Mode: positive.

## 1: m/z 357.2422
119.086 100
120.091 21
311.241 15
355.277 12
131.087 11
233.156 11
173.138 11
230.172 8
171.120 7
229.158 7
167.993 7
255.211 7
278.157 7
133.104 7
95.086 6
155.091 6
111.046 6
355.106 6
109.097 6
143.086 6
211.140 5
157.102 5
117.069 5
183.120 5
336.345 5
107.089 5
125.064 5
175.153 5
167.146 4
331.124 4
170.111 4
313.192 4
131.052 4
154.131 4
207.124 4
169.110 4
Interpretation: Ion formula probably C23H33O3+. It comes off at 402 s.
Peak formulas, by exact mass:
m/z 255.211 C19H27+
m/z 229.158 C16H21O+
m/z 157.102 C12H13+
m/z 143.086 C11H11+
m/z 119.086 C9H11+
m/z 117.069 C9H9+
m/z 95.086 C7H11+

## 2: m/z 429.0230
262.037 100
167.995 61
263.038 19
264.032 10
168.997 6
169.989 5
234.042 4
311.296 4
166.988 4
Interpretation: Tentative formulas, best first: C10H15N4O11P2+ (89% of fragment height). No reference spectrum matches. It comes off at 417 s.

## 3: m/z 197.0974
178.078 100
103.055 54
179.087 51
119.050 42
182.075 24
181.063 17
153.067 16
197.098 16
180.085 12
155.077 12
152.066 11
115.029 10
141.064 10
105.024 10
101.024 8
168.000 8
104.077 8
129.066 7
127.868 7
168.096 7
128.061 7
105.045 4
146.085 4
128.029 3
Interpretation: Ion formula probably C14H13O+. A better scan would help confirm this. It comes off at 393 s.

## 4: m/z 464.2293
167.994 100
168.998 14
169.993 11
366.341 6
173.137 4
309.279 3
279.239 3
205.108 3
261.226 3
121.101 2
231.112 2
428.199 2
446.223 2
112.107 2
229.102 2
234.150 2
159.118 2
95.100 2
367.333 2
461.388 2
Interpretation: Tentative formulas, best first: C21H38NO8S+ (68% of fragment height). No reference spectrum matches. It comes off at 417 s.

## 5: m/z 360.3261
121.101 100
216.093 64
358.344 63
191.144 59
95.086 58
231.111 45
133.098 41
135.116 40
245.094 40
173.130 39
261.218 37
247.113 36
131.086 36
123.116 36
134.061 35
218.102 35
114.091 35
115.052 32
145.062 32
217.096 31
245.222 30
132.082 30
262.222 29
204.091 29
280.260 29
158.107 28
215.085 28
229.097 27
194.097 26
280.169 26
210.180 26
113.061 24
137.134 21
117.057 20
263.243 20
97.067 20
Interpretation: Ion formula probably C24H42NO+. Much of the strong signal is not assigned to this ion. It comes off at 413 s.

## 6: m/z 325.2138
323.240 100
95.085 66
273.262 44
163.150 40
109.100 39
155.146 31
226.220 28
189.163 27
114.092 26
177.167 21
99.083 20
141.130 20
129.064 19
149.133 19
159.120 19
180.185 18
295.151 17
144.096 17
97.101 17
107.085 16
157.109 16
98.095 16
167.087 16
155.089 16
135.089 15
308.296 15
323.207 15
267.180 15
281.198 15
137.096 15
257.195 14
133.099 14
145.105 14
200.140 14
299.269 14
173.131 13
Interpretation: By mass alone: 149.133 C11H17+, 114.092 C6H12NO+, 107.085 C8H11+, 98.095 C6H12N+, 97.101 C7H13+. No confident formula. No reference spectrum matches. It comes off at 419 s.

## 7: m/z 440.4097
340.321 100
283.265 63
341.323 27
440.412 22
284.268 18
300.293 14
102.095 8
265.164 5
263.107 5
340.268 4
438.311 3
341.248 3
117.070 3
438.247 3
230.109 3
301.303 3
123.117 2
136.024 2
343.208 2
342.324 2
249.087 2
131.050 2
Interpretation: C27H54NO3+; most likely C27H53NO3 as [M+H]+. No structure assigned. A better scan would help confirm this. It comes off at 405 s.
Chance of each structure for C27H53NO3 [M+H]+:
CCCCCCCCCCCCCCCC(=O)OCCN1C(C)(C)CC(O)CC1(C)C (in silico): 15%
something else: 85%
Peak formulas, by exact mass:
m/z 440.412 C27H54NO3+ (precursor)
m/z 340.321 C21H42NO2+
m/z 283.265 C18H35O2+

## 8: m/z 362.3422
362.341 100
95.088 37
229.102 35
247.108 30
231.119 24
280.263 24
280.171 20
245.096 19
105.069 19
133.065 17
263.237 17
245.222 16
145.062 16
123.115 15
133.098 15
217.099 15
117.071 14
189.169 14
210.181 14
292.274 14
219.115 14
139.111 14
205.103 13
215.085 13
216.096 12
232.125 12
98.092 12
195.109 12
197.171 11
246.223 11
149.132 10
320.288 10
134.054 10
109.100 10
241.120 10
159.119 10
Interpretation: By mass alone: 117.071 C9H9+, 105.069 C8H9+. No confident formula. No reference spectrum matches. It comes off at 417 s.

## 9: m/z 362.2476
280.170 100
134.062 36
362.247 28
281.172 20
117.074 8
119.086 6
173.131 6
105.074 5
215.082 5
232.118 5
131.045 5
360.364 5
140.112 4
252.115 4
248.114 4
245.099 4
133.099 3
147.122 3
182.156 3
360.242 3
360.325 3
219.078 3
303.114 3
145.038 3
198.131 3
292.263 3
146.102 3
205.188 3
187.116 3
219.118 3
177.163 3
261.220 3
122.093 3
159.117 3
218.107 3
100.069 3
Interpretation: Composition C23H33NNaO+; not identified further. This ion alone may not settle the call. It comes off at 407 s.

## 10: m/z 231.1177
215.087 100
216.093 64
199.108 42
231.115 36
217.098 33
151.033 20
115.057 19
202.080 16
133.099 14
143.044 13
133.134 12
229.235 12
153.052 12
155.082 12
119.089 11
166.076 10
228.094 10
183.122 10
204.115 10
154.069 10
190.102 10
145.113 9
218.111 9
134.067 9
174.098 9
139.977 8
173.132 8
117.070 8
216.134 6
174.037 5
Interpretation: Composition C18H15+; not identified further. A better scan would help confirm this. Much of the strong signal is not assigned to this ion. It comes off at 409 s.

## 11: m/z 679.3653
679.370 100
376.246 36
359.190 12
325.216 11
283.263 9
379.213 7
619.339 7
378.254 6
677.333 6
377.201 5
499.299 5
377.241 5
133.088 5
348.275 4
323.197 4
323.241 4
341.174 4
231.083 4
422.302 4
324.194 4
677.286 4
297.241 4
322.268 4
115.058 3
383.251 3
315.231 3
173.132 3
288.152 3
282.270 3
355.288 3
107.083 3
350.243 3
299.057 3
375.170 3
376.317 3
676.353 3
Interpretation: Ion formula probably C34H56NaO12+. It comes off at 414 s.
Peak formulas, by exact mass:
m/z 679.370 C34H56NaO12+ (precursor)
m/z 619.339 C32H52NaO10+ (loss of C2H4O2)
m/z 499.299 C28H44NaO6+
m/z 379.213 C21H31O6+
m/z 377.241 C24H34NaO2+
m/z 359.190 C14H31O10+
m/z 323.241 C16H35O6+
m/z 323.197 C20H28NaO2+
m/z 299.057 C7H16NaO11+
m/z 283.263 C18H35O2+
m/z 231.083 C8H16NaO6+
m/z 173.132 C13H17+

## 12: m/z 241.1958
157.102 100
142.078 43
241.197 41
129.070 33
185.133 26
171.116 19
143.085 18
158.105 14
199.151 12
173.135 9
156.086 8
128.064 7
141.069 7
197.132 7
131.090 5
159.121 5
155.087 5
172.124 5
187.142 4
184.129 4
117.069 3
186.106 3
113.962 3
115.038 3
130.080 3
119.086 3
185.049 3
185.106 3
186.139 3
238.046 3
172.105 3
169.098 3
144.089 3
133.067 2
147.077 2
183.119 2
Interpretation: Ion formula probably C18H25+. A better scan would help confirm this. It comes off at 401 s.
Peak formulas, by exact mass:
m/z 241.197 C18H25+ (precursor)
m/z 197.132 C15H17+ (loss of C3H8)
m/z 185.133 C14H17+ (loss of C4H8)
m/z 171.116 C13H15+ (loss of C5H10)
m/z 143.085 C11H11+ (loss of C7H14)
m/z 141.069 C11H9+
m/z 129.070 C10H9+

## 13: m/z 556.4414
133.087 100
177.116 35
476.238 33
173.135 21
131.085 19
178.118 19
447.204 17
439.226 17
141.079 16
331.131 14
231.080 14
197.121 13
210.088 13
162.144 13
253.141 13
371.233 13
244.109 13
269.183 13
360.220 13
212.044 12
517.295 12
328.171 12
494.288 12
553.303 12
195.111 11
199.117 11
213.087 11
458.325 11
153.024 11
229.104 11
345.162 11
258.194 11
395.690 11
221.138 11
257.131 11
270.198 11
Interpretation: Ion formula probably C28H62NO9+. Much of the strong signal is not assigned to this ion. It comes off at 402 s.

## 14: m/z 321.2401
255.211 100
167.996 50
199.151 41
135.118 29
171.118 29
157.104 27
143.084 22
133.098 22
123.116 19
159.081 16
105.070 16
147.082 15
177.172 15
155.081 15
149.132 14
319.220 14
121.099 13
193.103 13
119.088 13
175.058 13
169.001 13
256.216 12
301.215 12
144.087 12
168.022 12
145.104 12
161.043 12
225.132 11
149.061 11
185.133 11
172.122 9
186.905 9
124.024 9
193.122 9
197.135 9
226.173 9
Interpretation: Ion formula probably C18H34NaO3+. This ion alone may not settle the call. It comes off at 412 s.

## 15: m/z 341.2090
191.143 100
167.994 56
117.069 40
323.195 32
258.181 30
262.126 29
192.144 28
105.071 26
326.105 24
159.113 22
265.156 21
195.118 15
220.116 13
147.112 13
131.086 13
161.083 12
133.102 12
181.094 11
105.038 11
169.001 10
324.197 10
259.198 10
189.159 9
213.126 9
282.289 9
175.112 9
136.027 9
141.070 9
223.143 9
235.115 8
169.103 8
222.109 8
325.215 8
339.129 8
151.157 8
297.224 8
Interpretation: Ion formula probably C22H29O3+. It comes off at 411 s.

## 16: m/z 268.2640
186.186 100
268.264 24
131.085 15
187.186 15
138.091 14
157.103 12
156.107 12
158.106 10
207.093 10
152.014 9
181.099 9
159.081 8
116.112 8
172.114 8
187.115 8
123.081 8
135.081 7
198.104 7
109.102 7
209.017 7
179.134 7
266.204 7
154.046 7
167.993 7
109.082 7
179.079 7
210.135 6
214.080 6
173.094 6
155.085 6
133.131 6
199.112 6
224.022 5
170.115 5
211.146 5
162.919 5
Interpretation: By mass alone: 109.102 C8H13+. Tentative formulas, best first: C17H34NO+ (38% of fragment height). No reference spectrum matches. It comes off at 412 s.

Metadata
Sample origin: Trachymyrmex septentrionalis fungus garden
Acquired on: maXis
Method: C18 UHPLC, maXis Q-TOF ESI
Material: fungus garden
Extract: DCM:MeOH 2:1
Title: 20180213 NSF FGA metadata MassIVE
Tags: Fungus-growing Ants, Trachymyrmex septentrionalis
